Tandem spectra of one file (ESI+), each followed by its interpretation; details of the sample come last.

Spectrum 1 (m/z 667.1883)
Low abundance	665.3098; 346.0639; 300.0632; 272.0679; 207.0654 [C11H11O4+]; 165.0897; 95.0871
Less abundant	362.0931 [C25H14O3+•]; 127.0375
Abundant	361.0935 [C18H17O8+]
Call: Ion C30H35O17+, likely [M+H]+ of C30H34O17; structure open. (p = 0.83). Eluted at 215 s.

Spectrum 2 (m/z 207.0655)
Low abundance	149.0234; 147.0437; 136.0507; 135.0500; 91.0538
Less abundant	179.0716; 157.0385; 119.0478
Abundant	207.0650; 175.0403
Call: Ion formula C11H11O4+; adduct and structure open. A better scan would help confirm this. Eluted at 196 s.

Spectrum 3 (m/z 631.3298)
Low abundance	588.3444; 585.3248 [C28H50NaO11+ (loss of CH2O2)]; 545.3273; 363.2492
Less abundant	629.3194; 587.3398 [C28H52NaO11+ (loss of CO2)]; 383.2776 [C20H40NaO5+]; 365.2668 [C20H38NaO4+]; 289.0536 [C9H14NaO9+]
Abundant	631.3307 [C29H52NaO13+ precursor]
Call: Ion C29H52NaO13+, likely [M+Na]+ of C29H52O13; structure open. (p = 0.78). Eluted at 207 s.

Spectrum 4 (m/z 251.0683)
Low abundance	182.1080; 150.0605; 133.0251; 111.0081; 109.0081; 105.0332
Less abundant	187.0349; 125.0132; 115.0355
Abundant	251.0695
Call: Ion formula C14H12NaO3+; adduct and structure open. Another ion of the same compound would help confirm this. Eluted at 216 s.

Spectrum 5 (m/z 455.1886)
Low abundance	371.1581; 370.1548; 351.1422 [C16H24NaO7+]; 309.1316 [C14H22NaO6+]; 229.0860 [C14H13O3+]; 209.1541 [C13H21O2+]; 207.1376 [C13H19O2+]; 191.1440 [C13H19O+]
Less abundant	369.1526 [C16H26NaO8+ (loss of C4H6O2)]
Abundant	455.1893 [C20H32NaO10+ precursor]
Call: Ion C20H32NaO10+, likely [M+Na]+ of C20H32O10; structure open. (p = 0.84). Eluted at 184 s.

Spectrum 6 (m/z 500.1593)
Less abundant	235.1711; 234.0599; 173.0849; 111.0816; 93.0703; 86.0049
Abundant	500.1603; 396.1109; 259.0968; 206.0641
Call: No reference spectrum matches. No formula scored well. Fragments with one fitting formula: 93.0703 C7H9+. Eluted at 198 s.

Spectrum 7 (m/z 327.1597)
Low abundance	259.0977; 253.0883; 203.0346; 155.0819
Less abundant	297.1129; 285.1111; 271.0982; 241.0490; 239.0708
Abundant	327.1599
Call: Ion C20H23O4+, likely [M+H]+ of C20H22O4; structure open. Eluted at 219 s.

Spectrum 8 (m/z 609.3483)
Less abundant	609.3466 [C29H53O13+ precursor]; 349.1429; 309.2781 [C20H37O2+]; 291.2703; 165.1292; 149.1332 [C11H17+]; 123.1170 [C9H15+]
Abundant	327.2889 [C20H39O3+]; 307.2634 [C20H35O2+]; 289.2533 [C20H33O+]
Call: Ion C29H53O13+, likely [M+H]+ of C29H52O13; structure open. Another ion of the same compound would help confirm this. (p = 0.73). Eluted at 209 s.

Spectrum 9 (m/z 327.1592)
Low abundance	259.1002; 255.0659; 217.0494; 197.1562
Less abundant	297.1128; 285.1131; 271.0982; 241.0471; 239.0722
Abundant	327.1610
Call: Ion formula C20H23O4+; adduct and structure open. A better scan would help confirm this. Eluted at 184 s.

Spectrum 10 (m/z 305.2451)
Low abundance	303.2437; 259.1010; 201.1704; 177.0560; 123.1165 [C9H15+]; 119.0860 [C9H11+]
Less abundant	133.1043
Abundant	305.2442 [C15H33N2O4+ precursor]; 200.1652 [C11H22NO2+]; 132.1025 [C6H14NO2+]
Call: Ion C15H33N2O4+, likely [M+H]+ of C15H32N2O4; structure open. A better scan would help confirm this. (p = 0.71). Eluted at 195 s.

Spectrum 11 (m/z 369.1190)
Low abundance	309.1013; 259.0862
Less abundant	367.2112; 352.1084; 351.1137; 208.0692; 177.0550 [C10H9O3+]; 175.0407; 147.0445 [C9H7O2+]
Abundant	207.0650 [C11H11O4+]
Call: Ion C17H21O9+, likely [M+H]+ of C17H20O9; structure open. (p = 0.83). Eluted at 195 s.

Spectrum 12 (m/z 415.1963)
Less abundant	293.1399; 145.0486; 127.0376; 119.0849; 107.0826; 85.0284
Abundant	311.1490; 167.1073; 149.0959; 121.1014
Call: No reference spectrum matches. No formula scored well. Fragments with one fitting formula: 167.1073 C10H15O2+, 121.1014 C9H13+, 85.0284 C4H5O2+. Eluted at 187 s.

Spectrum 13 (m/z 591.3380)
Less abundant	348.1116; 323.2636; 307.2658; 305.2469 [C20H33O2+]; 175.0395 [C10H7O3+]; 123.1164 [C9H15+]; 119.0855 [C9H11+]; 109.1007 [C8H13+]; 81.0692 [C6H9+]
Abundant	207.0661 [C11H11O4+]
Call: Best ion formula, uncertain: C29H51O12+. (p = 0.60). Eluted at 215 s.

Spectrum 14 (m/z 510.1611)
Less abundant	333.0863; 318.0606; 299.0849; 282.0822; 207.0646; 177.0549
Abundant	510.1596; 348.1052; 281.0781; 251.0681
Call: Ion C23H28NO12+, likely [M+H]+ of C23H27NO12; structure open. Eluted at 190 s.

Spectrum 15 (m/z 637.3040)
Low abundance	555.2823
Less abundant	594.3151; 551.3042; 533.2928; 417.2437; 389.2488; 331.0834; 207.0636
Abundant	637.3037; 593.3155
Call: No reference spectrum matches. No formula scored well. Losses from the precursor: CO2 to 593.3155, C3H2O3 to 551.3042. Eluted at 200 s.

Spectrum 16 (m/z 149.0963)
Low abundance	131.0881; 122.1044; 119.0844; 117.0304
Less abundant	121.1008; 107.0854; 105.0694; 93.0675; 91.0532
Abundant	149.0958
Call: Ion formula C10H13O+; adduct and structure open. A better scan would help confirm this. Eluted at 187 s.

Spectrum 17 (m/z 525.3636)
Less abundant	523.2170; 328.2934; 289.2546; 273.2578 [C20H33+]; 137.1327 [C10H17+]; 123.1173 [C9H15+]
Abundant	327.2906 [C20H39O3+]; 309.2797; 307.2642; 291.2692
Call: Ion C26H53O10+, likely [M+H]+ of C26H52O10; structure open. (p = 0.76). Eluted at 200 s.

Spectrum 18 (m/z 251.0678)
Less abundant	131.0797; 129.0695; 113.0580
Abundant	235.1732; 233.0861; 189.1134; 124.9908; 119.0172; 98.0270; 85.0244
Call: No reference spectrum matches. No formula scored well. Fragments with one fitting formula: 129.0695 C10H9+. Eluted at 185 s.

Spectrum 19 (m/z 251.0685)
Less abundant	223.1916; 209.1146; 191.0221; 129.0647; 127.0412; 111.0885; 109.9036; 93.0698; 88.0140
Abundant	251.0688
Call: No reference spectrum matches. No formula scored well. Fragments with one fitting formula: 93.0698 C7H9+. Eluted at 188 s.

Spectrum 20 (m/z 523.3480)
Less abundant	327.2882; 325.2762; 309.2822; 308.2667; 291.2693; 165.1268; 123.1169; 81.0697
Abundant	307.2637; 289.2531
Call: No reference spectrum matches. No formula scored well. Fragments with one fitting formula: 123.1169 C9H15+, 81.0697 C6H9+. Eluted at 193 s.

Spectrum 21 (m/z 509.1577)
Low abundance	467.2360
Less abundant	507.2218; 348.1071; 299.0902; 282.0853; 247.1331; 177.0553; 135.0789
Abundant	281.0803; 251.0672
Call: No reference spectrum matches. No formula scored well. Eluted at 202 s.

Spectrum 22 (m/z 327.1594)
Low abundance	297.1124 [C18H17O4+ (loss of C2H6)]; 272.1007; 259.0970 [C15H15O4+ (loss of C5H8)]; 253.0867 [C16H13O3+ (loss of C4H10O)]; 241.0492 [C14H9O4+ (loss of C6H14)]; 211.0767
Less abundant	285.1133 [C17H17O4+ (loss of C3H6)]; 271.0953; 239.0704 [C15H11O3+ (loss of C5H12O)]
Abundant	327.1591 [C20H23O4+ precursor]
Call: Ion C20H23O4+, likely [M+H]+ of C20H22O4; structure open. (p = 0.96). Eluted at 217 s.
Candidates for C20H22O4 [M+H]+, with the chance of each: 29% Dentatin, C=CC(C)(C)c1c2c(c(OC)c3ccc(=O)oc13)C=CC(C)(C)O2; 17% C=CC(C)(C)c1c(OC)c2c(c3ccc(=O)oc13)OC(C)(C)C=C2; 54% not listed

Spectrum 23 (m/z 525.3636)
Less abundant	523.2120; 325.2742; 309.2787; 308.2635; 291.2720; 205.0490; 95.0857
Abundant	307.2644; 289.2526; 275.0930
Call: Best ion formula, uncertain: C26H53O10+. A better scan would help confirm this. Eluted at 198 s.

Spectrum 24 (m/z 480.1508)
Low abundance	269.0782; 252.0717; 239.1267; 83.0489 [C5H7O+]
Less abundant	477.1365; 319.1002; 303.0733 [C15H13NO6+•]
Abundant	480.1516 [C22H26NO11+ precursor]; 318.0988 [C16H16NO6+]; 251.0676
Call: Ion C22H26NO11+, likely [M+H]+ of C22H25NO11; structure open. (p = 0.81). Eluted at 215 s.

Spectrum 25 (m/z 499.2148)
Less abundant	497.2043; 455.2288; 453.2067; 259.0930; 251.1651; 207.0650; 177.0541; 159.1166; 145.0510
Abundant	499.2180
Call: Best ion formula, uncertain: C22H36NaO11+. A better scan would help confirm this. Eluted at 192 s.

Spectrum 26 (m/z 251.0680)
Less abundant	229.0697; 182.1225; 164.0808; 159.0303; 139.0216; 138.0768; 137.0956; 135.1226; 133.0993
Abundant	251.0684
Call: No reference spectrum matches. No formula scored well. Eluted at 197 s.

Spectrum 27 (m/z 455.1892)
Low abundance	351.1428 [C16H24NaO7+]; 207.1379 [C13H19O2+]; 137.0952; 133.1011 [C10H13+]
Less abundant	370.1560; 229.0862 [C14H13O3+]; 209.1539 [C13H21O2+]; 191.1445
Abundant	455.1889; 369.1519 [C16H26NaO8+ (loss of C4H6O2)]
Call: Ion C20H32NaO10+, likely [M+Na]+ of C20H32O10; structure open. (p = 0.80). Eluted at 187 s.

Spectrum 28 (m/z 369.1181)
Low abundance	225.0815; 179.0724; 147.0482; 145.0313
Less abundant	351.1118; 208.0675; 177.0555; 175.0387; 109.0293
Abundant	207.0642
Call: Ion C17H21O9+, likely [M+H]+ of C17H20O9; structure open. Eluted at 193 s.

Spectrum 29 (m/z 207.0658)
Low abundance	178.0472; 176.0425; 149.0959; 135.0451 [C8H7O2+ (loss of C3H4O2)]; 120.0566; 119.0902
Less abundant	147.0454; 119.0467
Abundant	207.0660 [C11H11O4+ precursor]; 175.0390 [C10H7O3+ (loss of CH4O)]
Call: Tentatively Sinapic acid, COc1cc(C=CC(=O)O)cc(OC)c1O (C11H12O5, [M+H-H2O]+). A better scan would help confirm this. (p = 0.55). Eluted at 195 s.
Candidates for C11H12O5 [M+H-H2O]+, with the chance of each: 55% Sinapic acid, COc1cc(C=CC(=O)O)cc(OC)c1O; 45% not listed

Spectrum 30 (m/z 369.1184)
Low abundance	352.1195; 225.0811; 119.0491 [C8H7O+]
Less abundant	369.1216 [C17H21O9+ precursor]; 351.1055; 208.0677; 176.0432; 175.0396 [C10H7O3+]; 147.0450 [C9H7O2+]
Abundant	207.0653 [C11H11O4+]
Call: Ion C17H21O9+, likely [M+H]+ of C17H20O9; structure open. A better scan would help confirm this. (p = 0.82). Eluted at 197 s.

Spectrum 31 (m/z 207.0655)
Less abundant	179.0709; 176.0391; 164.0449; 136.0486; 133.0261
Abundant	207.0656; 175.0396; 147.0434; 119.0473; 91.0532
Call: Ion formula C11H11O4+; adduct and structure open. A better scan would help confirm this. Eluted at 194 s.

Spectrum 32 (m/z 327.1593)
Low abundance	259.0984; 255.0644; 253.0860 [C16H13O3+ (loss of C4H10O)]; 203.0327
Less abundant	297.1129 [C18H17O4+ (loss of C2H6)]; 285.1129 [C17H17O4+ (loss of C3H6)]; 271.0976 [C16H15O4+ (loss of C4H8)]; 241.0498 [C14H9O4+ (loss of C6H14)]; 239.0685
Abundant	327.1590 [C20H23O4+ precursor]
Call: Ion formula C20H23O4+; adduct and structure open. A better scan would help confirm this. (p = 0.96). Eluted at 203 s.
Candidates for C20H22O4 [M+H]+, with the chance of each: 29% Dentatin, C=CC(C)(C)c1c2c(c(OC)c3ccc(=O)oc13)C=CC(C)(C)O2; 7% CC=CCc1c(C=Cc2ccc(O)c(OC)c2)cc(O)cc1OC; 4% COc1c(O)cc(C=Cc2cc(O)cc(O)c2)cc1CC=C(C)C; 60% not listed

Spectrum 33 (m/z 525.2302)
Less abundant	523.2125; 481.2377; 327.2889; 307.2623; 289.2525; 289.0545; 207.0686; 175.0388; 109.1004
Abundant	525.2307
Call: Best ion formula, uncertain: C24H38NaO11+. A better scan would help confirm this. Eluted at 191 s.

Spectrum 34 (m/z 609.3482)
Less abundant	609.3480 [C29H53O13+ precursor]; 349.1432; 327.2883; 325.2743 [C20H37O3+]; 308.2674; 289.2536 [C20H33O+]; 207.0660 [C11H11O4+]; 123.1169 [C9H15+]; 109.1011 [C8H13+]
Abundant	307.2640 [C20H35O2+]
Call: Ion C29H53O13+, likely [M+H]+ of C29H52O13; structure open. Another ion of the same compound would help confirm this. (p = 0.73). Eluted at 208 s.

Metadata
Organism or sample type: Citrus sinensis
Instrument: maXis 4G
Preparation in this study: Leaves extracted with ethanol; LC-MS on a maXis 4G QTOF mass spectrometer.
Material: leaf
Method: maXis 4G LC-MS
Extract: ethanol
Data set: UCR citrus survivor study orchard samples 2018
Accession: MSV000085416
